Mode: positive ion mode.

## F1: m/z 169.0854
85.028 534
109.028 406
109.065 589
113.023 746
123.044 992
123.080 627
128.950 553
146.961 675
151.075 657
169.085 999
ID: Mass differences fit H2O to 151.075, CH2O2 to 123.080, C2H6O to 123.044, C4H8 to 113.023. By mass alone: 123.080 C8H11O+, 123.044 C7H7O2+, 113.023 C5H5O3+, 109.065 C7H9O+, 109.028 C6H5O2+, 85.028 C4H5O2+. No confident formula. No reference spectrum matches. RT = 120 s

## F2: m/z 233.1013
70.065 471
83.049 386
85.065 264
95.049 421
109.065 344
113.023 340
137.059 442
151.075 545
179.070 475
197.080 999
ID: Mass differences fit 2 H2O to 197.080, 3 H2O to 179.070. By mass alone: 113.023 C5H5O3+, 109.065 C7H9O+, 95.049 C6H7O+, 85.065 C5H9O+, 83.049 C5H7O+, 70.065 C4H8N+. No confident formula. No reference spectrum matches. RT = 123 s

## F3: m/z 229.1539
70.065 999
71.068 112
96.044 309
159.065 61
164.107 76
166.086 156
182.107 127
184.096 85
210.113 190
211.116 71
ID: Ion C11H21N2O3+, likely [M+H]+ of C11H20N2O3; structure open. Class: Carboxylic acids and derivatives. RT = 125 s.
Peak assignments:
- m/z 70.065 C4H8N+ (C7H13NO3 lost)
- m/z 96.044 C5H6NO+ (C6H15NO2 lost)
- m/z 164.107 C10H14NO+ (CH7NO2 lost)
- m/z 166.086 C9H12NO2+ (C2H9NO lost)
- m/z 184.096 C9H14NO3+ (C2H7N lost)

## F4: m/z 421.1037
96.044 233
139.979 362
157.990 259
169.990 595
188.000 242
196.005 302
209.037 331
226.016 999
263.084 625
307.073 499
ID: Probably not a sample metabolite as such: iron adduct ion, FeC18H25N2O6+. RT = 126 s

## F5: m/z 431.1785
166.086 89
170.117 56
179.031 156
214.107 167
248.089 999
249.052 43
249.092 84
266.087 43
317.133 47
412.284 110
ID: By mass alone: 170.117 C9H16NO2+, 166.086 C9H12NO2+. No confident formula. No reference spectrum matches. RT = 127 s

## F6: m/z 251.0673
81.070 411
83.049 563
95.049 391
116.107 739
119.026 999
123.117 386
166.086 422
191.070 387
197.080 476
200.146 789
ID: Mass differences fit C5H8O4 to 119.026. By mass alone: 95.049 C6H7O+, 83.049 C5H7O+, 81.070 C6H9+. No confident formula. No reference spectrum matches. RT = 127 s

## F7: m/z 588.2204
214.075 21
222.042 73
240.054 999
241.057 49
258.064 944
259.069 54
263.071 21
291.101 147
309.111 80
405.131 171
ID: Candidate ion formulas, none certain: C25H38N3O11S+ (97% of fragment height). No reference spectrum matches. RT = 128 s

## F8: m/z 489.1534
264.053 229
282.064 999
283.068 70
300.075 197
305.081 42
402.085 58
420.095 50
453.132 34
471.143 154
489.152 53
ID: Mass differences fit H2O to 471.143. Candidate ion formulas, none certain: C20H31N2O8P2+ (94% of fragment height). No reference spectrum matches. RT = 129 s

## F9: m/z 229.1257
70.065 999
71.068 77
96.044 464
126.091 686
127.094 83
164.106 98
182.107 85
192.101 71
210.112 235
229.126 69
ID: Ion C11H18NO4+, likely [M+H]+ of C11H17NO4; structure open. The selected precursor is its M+1 isotope peak. RT = 131 s

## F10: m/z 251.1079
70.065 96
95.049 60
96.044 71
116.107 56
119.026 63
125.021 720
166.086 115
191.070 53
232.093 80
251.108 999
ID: By mass alone: 95.049 C6H7O+. No confident formula. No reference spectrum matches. RT = 134 s

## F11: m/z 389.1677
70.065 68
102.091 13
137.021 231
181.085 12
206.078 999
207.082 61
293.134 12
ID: Ion formula probably C18H26N2NaO6+. RT = 136 s.
Peak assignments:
- m/z 70.065 C4H8N+
- m/z 137.021 C5H6NaO3+
- m/z 206.078 C9H13NNaO3+ (C9H13NO3 lost)

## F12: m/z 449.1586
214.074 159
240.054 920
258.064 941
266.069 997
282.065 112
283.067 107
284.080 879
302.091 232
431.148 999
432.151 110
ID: Mass differences fit H2O to 431.148. No confident formula. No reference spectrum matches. RT = 137 s

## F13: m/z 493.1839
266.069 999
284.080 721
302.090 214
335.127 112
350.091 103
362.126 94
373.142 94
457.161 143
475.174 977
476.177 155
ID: Probably not a sample metabolite as such: calcium adduct ion, CaC16H39NO11S+. RT = 139 s

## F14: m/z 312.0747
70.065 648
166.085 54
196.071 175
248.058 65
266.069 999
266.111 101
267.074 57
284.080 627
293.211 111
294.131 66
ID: Mass differences fit CO to 284.080, CH2O2 to 266.069. By mass alone: 70.065 C4H8N+. Candidate ion formulas, none certain: C10H18NO8S+ (59% of fragment height). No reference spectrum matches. RT = 139 s

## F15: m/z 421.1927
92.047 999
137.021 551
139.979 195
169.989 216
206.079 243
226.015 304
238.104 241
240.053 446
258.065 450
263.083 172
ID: No confident formula. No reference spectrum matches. RT = 139 s

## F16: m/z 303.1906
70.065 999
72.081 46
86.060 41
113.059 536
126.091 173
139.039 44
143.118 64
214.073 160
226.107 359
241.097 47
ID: Ion formula probably C14H27N2O5+. RT = 141 s.
Peak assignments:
- m/z 70.065 C4H8N+
- m/z 72.081 C4H10N+
- m/z 86.060 C4H8NO+
- m/z 113.059 C6H9O2+ (C8H18N2O3 lost)
- m/z 126.091 C7H12NO+ (C7H15NO4 lost)
- m/z 139.039 C7H7O3+ (C7H20N2O2 lost)
- m/z 143.118 C7H15N2O+ (C7H12O4 lost)
- m/z 226.107 C11H16NO4+ (C3H11NO lost)

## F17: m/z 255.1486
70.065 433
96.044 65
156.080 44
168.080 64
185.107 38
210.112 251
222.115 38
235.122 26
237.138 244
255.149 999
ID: Ion C16H19N2O+, likely [M+H]+ of C16H18N2O; structure open. Class: Ergoline and derivatives. RT = 146 s.
Peak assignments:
- m/z 70.065 C4H8N+ (C12H11NO lost)
- m/z 96.044 C5H6NO+ (C11H13N lost)
- m/z 156.080 C11H10N+ (C5H9NO lost)
- m/z 168.080 C12H10N+ (C4H9NO lost)
- m/z 185.107 C12H13N2+ (C4H6O lost)
- m/z 237.138 C16H17N2+ (H2O lost)
- m/z 255.149 C16H19N2O+ (precursor)

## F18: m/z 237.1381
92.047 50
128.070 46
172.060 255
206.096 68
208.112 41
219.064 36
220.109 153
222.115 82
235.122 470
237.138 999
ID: Composition C16H17N2+; not identified further. RT = 150 s

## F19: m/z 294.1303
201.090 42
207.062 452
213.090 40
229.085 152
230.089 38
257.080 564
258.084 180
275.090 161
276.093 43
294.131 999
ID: No confident formula. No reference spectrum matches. RT = 152 s

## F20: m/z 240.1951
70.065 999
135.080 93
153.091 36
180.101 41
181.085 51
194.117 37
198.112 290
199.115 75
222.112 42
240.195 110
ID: Ion C14H26NO2+, likely [M+H]+ of C14H25NO2; structure open. RT = 153 s.
Peak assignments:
- m/z 70.065 C4H8N+ (C10H18O2 lost)
- m/z 240.195 C14H26NO2+ (precursor)

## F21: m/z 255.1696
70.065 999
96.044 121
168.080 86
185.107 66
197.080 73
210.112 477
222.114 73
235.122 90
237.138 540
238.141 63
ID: Ion C13H23N2O3+, likely [M+NH4]+ of C13H19NO3; structure open. RT = 156 s.
Peak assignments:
- m/z 70.065 C4H8N+ (C9H15NO3 lost)
- m/z 96.044 C5H6NO+ (C8H17NO2 lost)
- m/z 185.107 C12H13N2+ (CH10O3 lost)
- m/z 210.112 C11H16NO3+ (C2H7N lost)

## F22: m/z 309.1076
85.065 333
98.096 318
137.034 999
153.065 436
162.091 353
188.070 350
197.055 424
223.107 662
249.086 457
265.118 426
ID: Ion formula probably C14H17N2O6+. Another ion of the same compound would help confirm this. RT = 162 s.
Peak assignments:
- m/z 85.065 C5H9O+
- m/z 98.096 C6H12N+
- m/z 137.034 C6H5N2O2+ (C8H12O4 lost)
- m/z 153.065 C7H9N2O2+ (C7H8O4 lost)
- m/z 162.091 C10H12NO+ (C4H5NO5 lost)
- m/z 188.070 C11H10NO2+ (C3H7NO4 lost)
- m/z 197.055 C8H9N2O4+ (C6H8O2 lost)
- m/z 223.107 C11H15N2O3+ (C3H2O3 lost)
- m/z 249.086 C12H13N2O4+ (C2H4O2 lost)
- m/z 265.118 C13H17N2O4+ (CO2 lost)

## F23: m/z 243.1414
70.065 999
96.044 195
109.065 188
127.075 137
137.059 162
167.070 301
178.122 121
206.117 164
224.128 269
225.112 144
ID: By mass alone: 127.075 C7H11O2+, 109.065 C7H9O+, 70.065 C4H8N+. No confident formula. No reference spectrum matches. RT = 169 s

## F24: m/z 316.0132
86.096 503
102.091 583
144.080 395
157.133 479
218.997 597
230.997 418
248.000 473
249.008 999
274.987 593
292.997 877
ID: By mass alone: 102.091 C5H12NO+, 86.096 C5H12N+. No confident formula. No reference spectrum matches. RT = 175 s

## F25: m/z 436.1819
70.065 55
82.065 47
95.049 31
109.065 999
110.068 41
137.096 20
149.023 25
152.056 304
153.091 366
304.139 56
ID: By mass alone: 109.065 C7H9O+, 70.065 C4H8N+. No confident formula. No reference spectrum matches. RT = 177 s

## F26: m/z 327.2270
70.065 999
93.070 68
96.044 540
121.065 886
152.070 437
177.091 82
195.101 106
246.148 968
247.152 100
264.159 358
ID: Ion C17H31N2O4+, likely [M+NH4]+ of C17H27NO4; structure open. RT = 177 s.
Peak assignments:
- m/z 70.065 C4H8N+
- m/z 93.070 C7H9+
- m/z 96.044 C5H6NO+
- m/z 121.065 C8H9O+
- m/z 152.070 C8H10NO2+ (C9H21NO2 lost)
- m/z 177.091 C11H13O2+ (C6H18N2O2 lost)
- m/z 195.101 C11H15O3+ (C6H16N2O lost)
- m/z 246.148 C15H20NO2+ (C2H11NO2 lost)
- m/z 264.159 C15H22NO3+ (C2H9NO lost)

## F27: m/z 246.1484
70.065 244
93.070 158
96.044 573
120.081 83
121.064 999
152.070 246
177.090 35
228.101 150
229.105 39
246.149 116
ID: Ion C15H20NO2+, likely [M+H]+ of C15H19NO2; structure open. RT = 178 s.
Chance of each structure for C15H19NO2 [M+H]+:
- CC=CC=CC=CC(=O)C(C)C(=O)N1C=CCC1 (in silico) 16%
- other 84%
Peak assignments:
- m/z 70.065 C4H8N+ (C11H12O2 lost)
- m/z 93.070 C7H9+ (C8H11NO2 lost)
- m/z 96.044 C5H6NO+ (C10H14O lost)
- m/z 120.081 C8H10N+ (C7H10O2 lost)
- m/z 121.064 C8H9O+ (C7H11NO lost)
- m/z 152.070 C8H10NO2+ (C7H10 lost)
- m/z 246.149 C15H20NO2+ (precursor)

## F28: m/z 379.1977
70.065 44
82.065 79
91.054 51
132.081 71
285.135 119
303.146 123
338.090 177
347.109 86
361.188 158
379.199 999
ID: Ion C21H28N2NaO3+, likely [M+Na]+ of C21H28N2O3; structure open. Another ion of the same compound would help confirm this. RT = 178 s.
Peak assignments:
- m/z 70.065 C4H8N+
- m/z 82.065 C5H8N+
- m/z 91.054 C7H7+
- m/z 132.081 C9H10N+
- m/z 303.146 C18H20N2NaO+ (C3H8O2 lost)
- m/z 361.188 C21H26N2NaO2+ (H2O lost)
- m/z 379.199 C21H28N2NaO3+ (precursor)

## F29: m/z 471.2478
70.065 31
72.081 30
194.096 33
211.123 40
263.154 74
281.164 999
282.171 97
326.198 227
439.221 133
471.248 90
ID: Mass differences fit CH4O to 439.221. Candidate ion formulas, none certain: C26H35N2O6+ (87% of fragment height). If C26H35N2O6+: assigned ions: 439.221 C25H31N2O5+, 281.164 C18H21N2O+, 263.154 C18H19N2+, 211.123 C14H15N2+. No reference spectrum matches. RT = 181 s

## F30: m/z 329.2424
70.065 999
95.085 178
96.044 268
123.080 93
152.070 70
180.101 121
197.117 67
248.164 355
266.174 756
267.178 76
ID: Ion C17H33N2O4+, likely [M+NH4]+ of C17H29NO4; structure open. RT = 185 s.
Peak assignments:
- m/z 70.065 C4H8N+
- m/z 95.085 C7H11+
- m/z 96.044 C5H6NO+
- m/z 123.080 C8H11O+
- m/z 152.070 C8H10NO2+ (C9H23NO2 lost)
- m/z 180.101 C10H14NO2+ (C7H19NO2 lost)
- m/z 197.117 C11H17O3+ (C6H16N2O lost)
- m/z 248.164 C15H22NO2+ (C2H11NO2 lost)
- m/z 266.174 C15H24NO3+ (C2H9NO lost)

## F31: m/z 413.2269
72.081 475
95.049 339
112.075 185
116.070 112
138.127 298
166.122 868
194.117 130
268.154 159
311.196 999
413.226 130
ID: Ion C20H33N2O7+, likely [M+H]+ of C20H32N2O7; structure open. RT = 193 s.
Peak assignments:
- m/z 72.081 C4H10N+
- m/z 95.049 C6H7O+
- m/z 112.075 C6H10NO+
- m/z 116.070 C5H10NO2+
- m/z 138.127 C9H16N+
- m/z 166.122 C10H16NO+
- m/z 194.117 C11H16NO2+
- m/z 268.154 C14H22NO4+ (C6H11NO3 lost)
- m/z 311.196 C16H27N2O4+ (C4H6O3 lost)
- m/z 413.226 C20H33N2O7+ (precursor)

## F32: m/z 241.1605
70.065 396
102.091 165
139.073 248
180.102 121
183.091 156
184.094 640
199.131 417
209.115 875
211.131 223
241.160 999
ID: No confident formula. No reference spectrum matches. RT = 194 s

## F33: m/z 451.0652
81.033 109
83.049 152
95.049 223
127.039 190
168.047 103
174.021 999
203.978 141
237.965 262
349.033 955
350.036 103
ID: By mass alone: 127.039 C6H7O3+, 95.049 C6H7O+, 83.049 C5H7O+, 81.033 C5H5O+. No confident formula. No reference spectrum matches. RT = 195 s

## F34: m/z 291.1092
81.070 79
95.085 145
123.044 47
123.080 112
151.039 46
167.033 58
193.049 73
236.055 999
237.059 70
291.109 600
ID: Ion formula probably C16H16N2NaO2+. RT = 198 s.
Chance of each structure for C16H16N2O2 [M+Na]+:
- N,N'-Diacetylbenzidine, CC(=O)Nc1ccc(-c2ccc(NC(C)=O)cc2)cc1 33%
- 2-cyclobutyloxy-4-pyridin-3-ylbenzamide, NC(=O)c1ccc(-c2cccnc2)cc1OC1CCC1 5%
- N-[(E)-(4-methoxyphenyl)methylideneamino]-2-phenylacetamide, COc1ccc(C=NNC(=O)Cc2ccccc2)cc1 4%
- other 58%
Peak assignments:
- m/z 81.070 C6H9+
- m/z 95.085 C7H11+ (C9H5N2NaO2 lost)
- m/z 123.044 C7H7O2+ (C9H9N2Na lost)
- m/z 123.080 C8H11O+ (C8H5N2NaO lost)
- m/z 236.055 C12H9N2NaO2+•
- m/z 291.109 C16H16N2NaO2+ (precursor)

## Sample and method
Study organism: Alternaria
MS platform: Q Exactive
Run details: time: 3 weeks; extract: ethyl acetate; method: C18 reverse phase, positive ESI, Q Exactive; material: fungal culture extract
Dataset: Chemical and Genetic Fungal Diversity
Tags: LCMS, ALTERNARIA
